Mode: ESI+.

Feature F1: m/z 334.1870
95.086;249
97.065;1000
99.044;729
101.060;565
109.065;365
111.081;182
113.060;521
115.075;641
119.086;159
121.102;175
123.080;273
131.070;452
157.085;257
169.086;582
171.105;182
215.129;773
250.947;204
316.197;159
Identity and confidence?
Ion C15H28NO7+, likely [M+NH4]+ of C15H24O7; structure open. This scan alone may not settle the call. (p = 0.71). Retention 375 s.

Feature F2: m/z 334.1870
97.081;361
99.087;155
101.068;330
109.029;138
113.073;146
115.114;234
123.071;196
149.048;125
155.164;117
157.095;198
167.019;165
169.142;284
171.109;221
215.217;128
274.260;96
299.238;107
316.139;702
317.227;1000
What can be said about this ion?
Best ion formula, uncertain: C15H28NO7+. This scan alone may not settle the call. Some main peaks are unassigned, so the spectrum may be mixed. Retention 376 s.

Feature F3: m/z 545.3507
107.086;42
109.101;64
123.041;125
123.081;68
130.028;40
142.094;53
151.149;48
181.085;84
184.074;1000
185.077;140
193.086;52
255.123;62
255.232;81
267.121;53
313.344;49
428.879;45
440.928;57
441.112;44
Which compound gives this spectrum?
Best ion formula, uncertain: C31H50N2O4P+. This ion alone may not settle the call. (p = 0.53). Retention 376 s.

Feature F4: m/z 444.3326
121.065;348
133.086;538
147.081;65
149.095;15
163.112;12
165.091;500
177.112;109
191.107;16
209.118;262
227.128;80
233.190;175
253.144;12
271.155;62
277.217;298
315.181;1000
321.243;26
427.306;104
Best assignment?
Assigned ions: 427.306 C24H43O6+, 315.181 C16H27O6+, 233.190 C16H25O+, 209.118 C12H17O3+, 165.091 C10H13O2+, 121.065 C8H9O+. [M+NH4]+ of C24H42O6, probably CC(C)(C)CC(C)(C)c1ccc(OCCOCCOCCOCCOCCO)cc1. (p = 0.71). Retention 378 s.
Possible structures for C24H42O6 [M+NH4]+ (probability): CC(C)(C)CC(C)(C)c1ccc(OCCOCCOCCOCCOCCO)cc1 0.71; CCCCCC(C)(C)c1ccc(OCCOCCOCCOCCOCCO)cc1 0.04; not listed 0.25

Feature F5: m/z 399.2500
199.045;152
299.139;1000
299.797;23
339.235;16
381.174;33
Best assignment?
Composition C18H40O7P+; not identified further. This scan alone may not settle the call. Some main peaks are unassigned, so the spectrum may be mixed. Retention 382 s.

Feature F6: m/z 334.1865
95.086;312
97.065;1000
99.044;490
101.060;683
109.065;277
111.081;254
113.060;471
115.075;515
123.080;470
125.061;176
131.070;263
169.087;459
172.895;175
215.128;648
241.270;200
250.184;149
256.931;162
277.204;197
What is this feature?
Ion C15H28NO7+, likely [M+NH4]+ of C15H24O7; structure open. This scan alone may not settle the call. (p = 0.75). Retention 385 s.

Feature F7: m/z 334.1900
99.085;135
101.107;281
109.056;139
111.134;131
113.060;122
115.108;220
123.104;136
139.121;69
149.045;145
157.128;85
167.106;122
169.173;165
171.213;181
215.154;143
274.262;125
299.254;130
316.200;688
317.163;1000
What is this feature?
Neutral losses: NH3 to 317.163. Small ions: 101.107 C5H13N2+. Retention 395 s.

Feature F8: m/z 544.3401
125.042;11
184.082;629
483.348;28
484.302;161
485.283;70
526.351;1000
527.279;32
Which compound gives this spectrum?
Composition C28H51NO7P+; not identified further. This scan alone may not settle the call. Some main peaks are unassigned, so the spectrum may be mixed. Retention 399 s.

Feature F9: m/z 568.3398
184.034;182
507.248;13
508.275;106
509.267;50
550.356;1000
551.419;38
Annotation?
Best ion formula, uncertain: C30H51NO7P+. This scan alone may not settle the call. Some main peaks are unassigned, so the spectrum may be mixed. Retention 402 s.

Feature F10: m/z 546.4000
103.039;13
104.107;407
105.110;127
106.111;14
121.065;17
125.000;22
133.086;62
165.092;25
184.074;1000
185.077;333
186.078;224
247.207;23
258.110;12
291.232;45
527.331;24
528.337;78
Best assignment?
Small ions: 133.086 C6H13O3+, 104.107 C5H14NO+. Retention 402 s.

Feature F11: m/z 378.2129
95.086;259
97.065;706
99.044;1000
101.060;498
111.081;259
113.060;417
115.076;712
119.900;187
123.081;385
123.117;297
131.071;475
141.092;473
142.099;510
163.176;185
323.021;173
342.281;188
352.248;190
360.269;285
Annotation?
Best ion formula, uncertain: C17H32NO8+. The call may need more than this one scan. (p = 0.51). Retention 408 s.

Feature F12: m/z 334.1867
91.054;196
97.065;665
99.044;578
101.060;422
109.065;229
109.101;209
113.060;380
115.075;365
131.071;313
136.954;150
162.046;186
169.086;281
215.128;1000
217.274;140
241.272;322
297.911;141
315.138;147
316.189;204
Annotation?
Ion C15H28NO7+, likely [M+NH4]+ of C15H24O7; structure open. This scan alone may not settle the call. (p = 0.71). Retention 409 s.

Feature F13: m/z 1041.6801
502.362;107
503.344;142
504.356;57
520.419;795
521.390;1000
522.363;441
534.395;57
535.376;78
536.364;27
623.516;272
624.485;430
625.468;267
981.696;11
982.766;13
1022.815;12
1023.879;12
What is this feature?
Best ion formula, uncertain: C52H101N2O14P2+. The selected precursor is its M+2 isotope peak. Retention 414 s.

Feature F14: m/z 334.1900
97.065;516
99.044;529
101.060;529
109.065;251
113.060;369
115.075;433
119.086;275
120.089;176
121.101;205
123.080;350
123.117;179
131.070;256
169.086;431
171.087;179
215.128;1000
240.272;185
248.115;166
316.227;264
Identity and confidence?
Small ions: 123.080 C8H11O+, 119.086 C9H11+, 113.060 C6H9O2+, 101.060 C5H9O2+, 97.065 C6H9O+. Retention 420 s.

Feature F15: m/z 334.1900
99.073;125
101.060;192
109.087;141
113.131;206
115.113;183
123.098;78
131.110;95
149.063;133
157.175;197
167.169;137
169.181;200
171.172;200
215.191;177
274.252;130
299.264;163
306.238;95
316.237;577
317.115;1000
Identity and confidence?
Small ions: 101.060 C5H9O2+. Retention 420 s.

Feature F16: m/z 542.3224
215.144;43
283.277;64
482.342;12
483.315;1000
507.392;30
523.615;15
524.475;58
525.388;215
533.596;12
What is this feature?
Composition C26H50NNaO7P+; not identified further. This scan alone may not settle the call. Retention 422 s.

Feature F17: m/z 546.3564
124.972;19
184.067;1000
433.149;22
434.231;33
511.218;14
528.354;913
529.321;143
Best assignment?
Best ion formula, uncertain: C28H53NO7P+. This scan alone may not settle the call. Retention 423 s.

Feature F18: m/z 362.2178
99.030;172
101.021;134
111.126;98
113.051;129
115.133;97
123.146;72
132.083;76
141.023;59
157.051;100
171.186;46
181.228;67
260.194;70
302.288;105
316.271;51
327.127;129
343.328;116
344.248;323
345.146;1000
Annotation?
Composition C17H32NO7+; not identified further. This scan alone may not settle the call. Retention 425 s.

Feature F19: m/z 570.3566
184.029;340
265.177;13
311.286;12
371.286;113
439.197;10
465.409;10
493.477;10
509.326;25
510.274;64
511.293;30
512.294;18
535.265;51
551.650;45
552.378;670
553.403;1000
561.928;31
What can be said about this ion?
Best ion formula, uncertain: C30H53NO7P+. This scan alone may not settle the call. Some main peaks are unassigned, so the spectrum may be mixed. Retention 427 s.

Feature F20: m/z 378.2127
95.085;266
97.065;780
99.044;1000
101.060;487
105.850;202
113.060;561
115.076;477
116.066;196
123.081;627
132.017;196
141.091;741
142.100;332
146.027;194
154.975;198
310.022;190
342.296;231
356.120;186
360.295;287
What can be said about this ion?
Best ion formula, uncertain: C17H32NO8+. This scan alone may not settle the call. (p = 0.72). Retention 429 s.

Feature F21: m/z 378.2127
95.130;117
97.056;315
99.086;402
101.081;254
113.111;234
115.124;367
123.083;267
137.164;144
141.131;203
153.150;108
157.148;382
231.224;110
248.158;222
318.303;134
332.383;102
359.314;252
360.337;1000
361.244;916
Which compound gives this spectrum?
Best ion formula, uncertain: C17H32NO8+. This scan alone may not settle the call. Retention 429 s.

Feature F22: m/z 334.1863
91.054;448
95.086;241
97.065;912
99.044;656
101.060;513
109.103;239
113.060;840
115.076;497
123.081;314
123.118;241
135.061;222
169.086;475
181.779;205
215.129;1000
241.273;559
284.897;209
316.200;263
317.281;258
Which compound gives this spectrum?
Best ion formula, uncertain: C15H28NO7+. This scan alone may not settle the call. (p = 0.83). Retention 430 s.

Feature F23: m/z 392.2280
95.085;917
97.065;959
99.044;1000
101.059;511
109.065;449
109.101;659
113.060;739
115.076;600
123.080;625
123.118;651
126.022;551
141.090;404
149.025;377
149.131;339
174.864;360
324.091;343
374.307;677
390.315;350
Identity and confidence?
Fragment formulas: 113.060 C6H9O2+, 99.044 C5H7O2+, 97.065 C6H9O+, 95.085 C7H11+. Best ion formula, uncertain: C18H34NO8+. (p = 0.76). Retention 433 s.

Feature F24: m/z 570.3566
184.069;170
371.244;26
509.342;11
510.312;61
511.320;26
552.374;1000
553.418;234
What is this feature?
Composition C30H53NO7P+; not identified further. This scan alone may not settle the call. Some main peaks are unassigned, so the spectrum may be mixed. Retention 439 s.

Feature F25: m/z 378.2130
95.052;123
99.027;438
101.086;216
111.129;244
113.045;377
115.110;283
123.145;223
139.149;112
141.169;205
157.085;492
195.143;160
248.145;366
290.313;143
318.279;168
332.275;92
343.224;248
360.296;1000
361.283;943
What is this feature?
Small ions: 139.149 C10H19+. Retention 441 s.

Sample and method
MS platform: LTQ Velos ETD
Sample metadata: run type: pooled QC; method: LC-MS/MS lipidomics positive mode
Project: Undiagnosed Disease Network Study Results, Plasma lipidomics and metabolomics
